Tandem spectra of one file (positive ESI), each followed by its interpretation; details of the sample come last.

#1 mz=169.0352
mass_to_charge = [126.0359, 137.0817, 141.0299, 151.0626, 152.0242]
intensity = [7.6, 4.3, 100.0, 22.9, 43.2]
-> The ion is C5H5N4O3+. A better scan would help confirm this. It comes off at 194 s.

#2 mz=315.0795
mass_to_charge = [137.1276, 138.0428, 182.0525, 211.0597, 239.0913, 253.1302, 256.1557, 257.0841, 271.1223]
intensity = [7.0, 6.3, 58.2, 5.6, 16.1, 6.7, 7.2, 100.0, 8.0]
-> The ion is C10H16N2NaO8+. A better scan would help confirm this. Much of the strong signal is not assigned to this ion. It comes off at 195 s.

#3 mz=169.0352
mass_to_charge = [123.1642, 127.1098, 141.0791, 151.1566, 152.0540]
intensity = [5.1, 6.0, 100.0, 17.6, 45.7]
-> Ion formula probably C5H5N4O3+. A better scan would help confirm this. Much of the strong signal is not assigned to this ion. It comes off at 195 s.

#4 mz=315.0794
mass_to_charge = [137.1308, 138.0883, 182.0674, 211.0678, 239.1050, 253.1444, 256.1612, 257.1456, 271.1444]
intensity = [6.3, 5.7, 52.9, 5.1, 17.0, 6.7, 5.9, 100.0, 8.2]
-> The ion is C10H16N2NaO8+. A better scan would help confirm this. Much of the strong signal is not assigned to this ion. It comes off at 196 s.

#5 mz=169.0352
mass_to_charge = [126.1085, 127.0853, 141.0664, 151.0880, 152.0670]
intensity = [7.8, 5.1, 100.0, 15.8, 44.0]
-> Ion formula probably C5H5N4O3+. A better scan would help confirm this. Much of the strong signal is not assigned to this ion. It comes off at 196 s.

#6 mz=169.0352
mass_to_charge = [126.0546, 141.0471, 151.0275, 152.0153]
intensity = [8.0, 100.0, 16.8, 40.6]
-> The ion is C5H5N4O3+. A better scan would help confirm this. Much of the strong signal is not assigned to this ion. It comes off at 197 s.

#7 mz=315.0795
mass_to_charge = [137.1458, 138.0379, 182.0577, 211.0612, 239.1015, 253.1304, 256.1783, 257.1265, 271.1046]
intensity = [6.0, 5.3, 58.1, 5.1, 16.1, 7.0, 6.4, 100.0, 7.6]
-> Ion formula probably C10H16N2NaO8+. A better scan would help confirm this. Much of the strong signal is not assigned to this ion. It comes off at 197 s.

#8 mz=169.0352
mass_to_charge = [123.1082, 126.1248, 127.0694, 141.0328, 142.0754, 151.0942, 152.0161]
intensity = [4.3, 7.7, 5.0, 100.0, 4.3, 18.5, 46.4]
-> Ion formula probably C5H5N4O3+. A better scan would help confirm this. Much of the strong signal is not assigned to this ion. It comes off at 198 s.

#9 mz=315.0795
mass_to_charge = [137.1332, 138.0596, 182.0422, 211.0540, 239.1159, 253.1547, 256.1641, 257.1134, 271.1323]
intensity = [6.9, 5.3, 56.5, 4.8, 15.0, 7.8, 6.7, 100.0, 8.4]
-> The ion is C10H16N2NaO8+. A better scan would help confirm this. Much of the strong signal is not assigned to this ion. It comes off at 198 s.

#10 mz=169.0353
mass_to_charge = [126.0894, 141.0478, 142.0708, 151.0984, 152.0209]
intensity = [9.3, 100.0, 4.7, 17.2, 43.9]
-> Ion formula probably C5H5N4O3+. A better scan would help confirm this. Much of the strong signal is not assigned to this ion. It comes off at 199 s.

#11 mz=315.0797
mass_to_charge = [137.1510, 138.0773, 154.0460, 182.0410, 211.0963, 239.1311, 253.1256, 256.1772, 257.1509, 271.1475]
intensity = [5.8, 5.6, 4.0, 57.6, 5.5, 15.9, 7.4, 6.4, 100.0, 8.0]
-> Ion formula probably C10H16N2NaO8+. A better scan would help confirm this. Much of the strong signal is not assigned to this ion. It comes off at 199 s.

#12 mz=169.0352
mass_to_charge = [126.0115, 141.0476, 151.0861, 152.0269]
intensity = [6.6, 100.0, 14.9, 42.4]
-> Ion formula probably C5H5N4O3+. A better scan would help confirm this. Much of the strong signal is not assigned to this ion. It comes off at 200 s.

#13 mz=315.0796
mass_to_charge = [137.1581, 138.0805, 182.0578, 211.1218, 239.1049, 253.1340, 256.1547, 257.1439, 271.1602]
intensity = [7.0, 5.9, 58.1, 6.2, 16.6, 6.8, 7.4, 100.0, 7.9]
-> The ion is C10H16N2NaO8+. A better scan would help confirm this. Much of the strong signal is not assigned to this ion. It comes off at 200 s.

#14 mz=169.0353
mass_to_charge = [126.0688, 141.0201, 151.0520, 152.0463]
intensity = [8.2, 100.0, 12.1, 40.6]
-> Ion formula probably C5H5N4O3+. A better scan would help confirm this. Much of the strong signal is not assigned to this ion. It comes off at 201 s.

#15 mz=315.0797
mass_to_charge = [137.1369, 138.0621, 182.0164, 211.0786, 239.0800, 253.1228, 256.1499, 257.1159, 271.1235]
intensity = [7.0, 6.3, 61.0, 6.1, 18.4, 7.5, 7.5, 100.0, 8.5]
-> Ion formula probably C10H16N2NaO8+. A better scan would help confirm this. Much of the strong signal is not assigned to this ion. It comes off at 201 s.

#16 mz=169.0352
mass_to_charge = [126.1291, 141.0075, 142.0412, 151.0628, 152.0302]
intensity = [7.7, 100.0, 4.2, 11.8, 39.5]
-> The ion is C5H5N4O3+. A better scan would help confirm this. Much of the strong signal is not assigned to this ion. It comes off at 202 s.

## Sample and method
Organism or sample type: Homo sapiens
Acquired on: LTQ Orbitrap Velos (Thermo Scientific)
Preparation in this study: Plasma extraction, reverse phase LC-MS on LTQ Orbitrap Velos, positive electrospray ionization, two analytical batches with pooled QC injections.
Material: maternal plasma
Dataset: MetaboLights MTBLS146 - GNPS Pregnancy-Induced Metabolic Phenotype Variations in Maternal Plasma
